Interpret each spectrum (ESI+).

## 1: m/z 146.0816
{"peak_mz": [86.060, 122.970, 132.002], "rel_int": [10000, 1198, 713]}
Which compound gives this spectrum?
Likely formula C6H11NO3 ([M+H]+, ion C6H12NO3+). Retention time: 143 s. Collision energy 30.
Peak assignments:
  86.060 C4H8NO+ (C2H4O2 lost)

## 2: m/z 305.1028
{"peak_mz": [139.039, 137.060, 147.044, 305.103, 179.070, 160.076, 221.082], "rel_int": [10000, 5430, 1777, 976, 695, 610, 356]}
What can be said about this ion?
[M+H]+ of C16H16O6; best candidate, uncertain: Symplocosidin, COc1cc(C2Oc3cc(O)cc(O)c3CC2O)ccc1O. Class: Flavonoids. Retention time: 143 s. Collision energy 30.
Peak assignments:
  137.060 C8H9O2+
  139.039 C7H7O3+
  147.044 C9H7O2+
  179.070 C10H11O3+
  305.103 precursor
Candidates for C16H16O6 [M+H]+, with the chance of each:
  58% Symplocosidin, COc1cc(C2Oc3cc(O)cc(O)c3CC2O)ccc1O
  10% 4'-O-Methylcatechin, COc1ccc(C2Oc3cc(O)cc(O)c3CC2O)cc1O
  32% other

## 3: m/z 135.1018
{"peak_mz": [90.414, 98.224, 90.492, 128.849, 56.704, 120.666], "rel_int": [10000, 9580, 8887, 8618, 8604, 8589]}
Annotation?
Ion formula probably C6H15O3+. This scan alone may not settle the call. Some main peaks are unassigned, so the spectrum may be mixed. Retention time: 143 s. Collision energy 30.

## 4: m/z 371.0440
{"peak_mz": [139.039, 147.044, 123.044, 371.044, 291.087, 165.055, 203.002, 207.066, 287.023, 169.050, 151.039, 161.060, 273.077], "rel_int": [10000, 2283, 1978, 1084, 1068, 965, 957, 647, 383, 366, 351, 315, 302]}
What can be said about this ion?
Likely formula C15H14O9S ([M+H]+, ion C15H15O9S+). Class: Flavonoids. Retention time: 144 s. Collision energy 30.
Peak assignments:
  123.044 C7H7O2+
  139.039 C7H7O3+
  147.044 C9H7O2+
  165.055 C9H9O3+
  203.002 C7H7O5S+
  207.066 C11H11O4+
  291.087 C15H15O6+ (SO3 lost)
  371.044 precursor
Candidates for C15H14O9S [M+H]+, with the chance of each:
  6% Catechin 3'-sulfate, O=S(=O)(O)Oc1cc(C2Oc3cc(O)cc(O)c3CC2O)ccc1O
  4% Catechin 4'-sulfate, O=S(=O)(O)Oc1ccc(C2Oc3cc(O)cc(O)c3CC2O)cc1O
  90% other

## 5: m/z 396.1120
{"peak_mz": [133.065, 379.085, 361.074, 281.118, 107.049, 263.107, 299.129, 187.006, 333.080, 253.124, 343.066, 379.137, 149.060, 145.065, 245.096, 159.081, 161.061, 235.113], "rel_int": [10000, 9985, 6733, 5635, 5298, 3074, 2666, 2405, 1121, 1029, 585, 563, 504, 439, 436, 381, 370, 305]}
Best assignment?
[M+NH4]+ of C18H18O7S; a weak lead is Enterolactone 3''-sulfate, O=C1OCC(Cc2cccc(OS(=O)(=O)O)c2)C1Cc1cccc(O)c1 or something close to it. Class: Furanoid lignans. Retention time: 145 s. Collision energy 30.
Peak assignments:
  107.049 C7H7O+
  133.065 C9H9O+
  145.065 C10H9O+
  149.060 C9H9O2+
  187.006 C7H7O4S+
  253.124 C17H17O2+
  299.129 C18H19O4+ (H3NO3S lost)
  333.080 C17H17O5S+ (CH5NO2 lost)
  361.074 C18H17O6S+ (H2O + NH3 lost)
  379.085 C18H19O7S+ (NH3 lost)
Candidates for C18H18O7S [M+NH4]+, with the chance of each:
  30% Enterolactone 3'-sulfate, O=C1OCC(Cc2cccc(O)c2)C1Cc1cccc(OS(=O)(=O)O)c1
  26% Enterolactone 3''-sulfate, O=C1OCC(Cc2cccc(OS(=O)(=O)O)c2)C1Cc1cccc(O)c1
  44% other

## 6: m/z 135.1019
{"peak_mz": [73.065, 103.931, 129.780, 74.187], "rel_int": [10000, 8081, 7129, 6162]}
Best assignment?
The ion is C6H15O3+. This scan alone may not settle the call. Some main peaks are unassigned, so the spectrum may be mixed. Retention time: 147 s. Collision energy 30.

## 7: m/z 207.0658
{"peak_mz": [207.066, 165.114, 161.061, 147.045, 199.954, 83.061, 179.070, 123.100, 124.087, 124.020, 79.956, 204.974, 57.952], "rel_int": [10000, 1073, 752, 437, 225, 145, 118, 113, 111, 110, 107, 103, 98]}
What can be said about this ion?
Ion formula probably C11H11O4+. This spectrum alone may not be enough to confirm it. Retention time: 148 s. Collision energy 30.

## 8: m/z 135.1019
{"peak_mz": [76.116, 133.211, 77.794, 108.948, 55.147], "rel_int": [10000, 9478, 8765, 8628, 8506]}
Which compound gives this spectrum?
The ion is C6H15O3+. This scan alone may not settle the call. Some main peaks are unassigned, so the spectrum may be mixed. Retention time: 150 s. Collision energy 30.

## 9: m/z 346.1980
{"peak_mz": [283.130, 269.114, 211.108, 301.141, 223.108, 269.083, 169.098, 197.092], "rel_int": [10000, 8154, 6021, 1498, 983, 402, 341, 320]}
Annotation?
Formula candidates: C15H28N3O6+ (79% of fragment height). The first would be C15H27N3O6 as [M+H]+. Assuming C15H28N3O6+: main product ions: 301.141 C13H21N2O6+, 283.130 C13H19N2O5+, 269.114 C12H17N2O5+, 211.108 C10H15N2O3+. Losses from the precursor: C2H7N to 301.141. Retention time: 154 s. Collision energy 30.

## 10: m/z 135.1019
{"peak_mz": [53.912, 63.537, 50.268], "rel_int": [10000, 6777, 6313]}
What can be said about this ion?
Ion formula probably C6H15O3+. This scan alone may not settle the call. Some main peaks are unassigned, so the spectrum may be mixed. Retention time: 154 s. Collision energy 30.

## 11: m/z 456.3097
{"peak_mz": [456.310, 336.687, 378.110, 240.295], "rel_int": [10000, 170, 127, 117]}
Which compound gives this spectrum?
The ion is C26H43NNaO4+. This ion alone may not settle the call. Retention time: 154 s. Collision energy 30.

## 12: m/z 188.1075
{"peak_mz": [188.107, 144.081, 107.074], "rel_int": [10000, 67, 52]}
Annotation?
Likely formula C12H13NO ([M+H]+, ion C12H14NO+). Retention time: 154 s. Collision energy 30.
Peak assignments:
  107.074 C7H9N+•
  144.081 C10H10N+ (C2H4O lost)
  188.107 precursor

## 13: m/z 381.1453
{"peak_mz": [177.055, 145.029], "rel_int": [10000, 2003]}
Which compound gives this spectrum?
[M+H]+ of C21H20N2O5; best candidate, uncertain: COc1cc(C=CC(=O)NC(Cc2c[nH]c3ccccc23)C(=O)O)ccc1O. Retention time: 155 s. Collision energy 30.
Peak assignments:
  145.029 C9H5O2+
  177.055 C10H9O3+
Candidates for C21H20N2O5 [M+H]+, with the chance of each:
  50% COc1cc(C=CC(=O)NC(Cc2c[nH]c3ccccc23)C(=O)O)ccc1O
  4% COc1cc(C=CC(=O)OC(=O)C(N)Cc2c[nH]c3ccccc23)ccc1O (in silico)
  46% other

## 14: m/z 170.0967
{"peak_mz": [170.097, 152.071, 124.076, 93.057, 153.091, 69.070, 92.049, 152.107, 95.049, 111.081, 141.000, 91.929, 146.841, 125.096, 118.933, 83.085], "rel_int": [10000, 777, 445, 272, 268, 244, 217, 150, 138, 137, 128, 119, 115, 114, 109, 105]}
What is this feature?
The ion is C12H12N+. Retention time: 156 s. Collision energy 30.

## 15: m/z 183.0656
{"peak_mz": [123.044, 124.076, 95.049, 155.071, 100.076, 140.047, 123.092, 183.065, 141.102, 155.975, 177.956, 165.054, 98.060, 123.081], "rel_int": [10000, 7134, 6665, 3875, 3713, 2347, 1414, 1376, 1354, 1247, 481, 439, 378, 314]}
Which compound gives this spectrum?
Likely Syringaldehyde, COc1cc(C=O)cc(OC)c1O (C9H10O4, [M+H]+). Class: Phenols. Retention time: 157 s. Collision energy 30.
Peak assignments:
  95.049 C6H7O+ (C3H4O3 lost)
  123.044 C7H7O2+ (C2H4O2 lost)
  140.047 C7H8O3+•
  155.071 C8H11O3+ (CO lost)
  165.054 C9H9O3+ (H2O lost)
  183.065 precursor
Candidates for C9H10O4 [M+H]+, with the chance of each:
  75% Syringaldehyde, COc1cc(C=O)cc(OC)c1O
  25% other

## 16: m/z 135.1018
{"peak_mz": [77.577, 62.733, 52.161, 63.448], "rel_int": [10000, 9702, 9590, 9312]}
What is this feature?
The ion is C6H15O3+. This scan alone may not settle the call. Some main peaks are unassigned, so the spectrum may be mixed. Retention time: 157 s. Collision energy 30.

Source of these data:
Organism: Homo sapiens
Mass spectrometer: Thermo Q Exactive Plus Orbitrap
Material: jejunum lumen supernatant
Time: time point 8
Method: HILIC, positive mode
Sample metadata: factor: Time point 8
Dataset: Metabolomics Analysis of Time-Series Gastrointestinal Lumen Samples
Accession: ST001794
